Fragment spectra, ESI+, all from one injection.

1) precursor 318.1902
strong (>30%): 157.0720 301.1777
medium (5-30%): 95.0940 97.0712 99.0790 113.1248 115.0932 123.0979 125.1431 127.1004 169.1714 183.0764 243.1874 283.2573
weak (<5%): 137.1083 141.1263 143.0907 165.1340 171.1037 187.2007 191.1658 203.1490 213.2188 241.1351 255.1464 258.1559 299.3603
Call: Composition C15H28NO6+; not identified further. A better scan would help confirm this. Much of the strong signal is not assigned to this ion. tR 542 s.

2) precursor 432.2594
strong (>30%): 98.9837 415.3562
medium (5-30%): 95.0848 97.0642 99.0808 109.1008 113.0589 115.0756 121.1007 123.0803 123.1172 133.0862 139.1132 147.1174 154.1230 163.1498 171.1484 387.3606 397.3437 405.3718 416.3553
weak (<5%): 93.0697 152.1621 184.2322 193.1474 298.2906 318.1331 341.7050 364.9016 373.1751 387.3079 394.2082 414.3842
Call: Small ions: 154.1230 C9H16NO+, 147.1174 C11H15+, 133.0862 C6H13O3+, 123.1172 C9H15+, 123.0803 C8H11O+, 121.1007 C9H13+, 115.0756 C6H11O2+, 109.1008 C8H13+, 99.0808 C6H11O+, 95.0848 C7H11+. tR 544 s.

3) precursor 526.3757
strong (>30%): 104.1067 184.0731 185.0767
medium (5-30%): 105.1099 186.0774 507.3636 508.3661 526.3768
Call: Composition C26H55NO7P+; not identified further. Class: Glycerophospholipids. What was isolated is the M+2 isotope of that ion. tR 546 s.

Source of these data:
Source: Homo sapiens
Instrument: LTQ Velos ETD
This injection: material: blood plasma; method: LC-MS/MS lipidomics positive mode; clinical group: reference population, no known metabolic disease
Data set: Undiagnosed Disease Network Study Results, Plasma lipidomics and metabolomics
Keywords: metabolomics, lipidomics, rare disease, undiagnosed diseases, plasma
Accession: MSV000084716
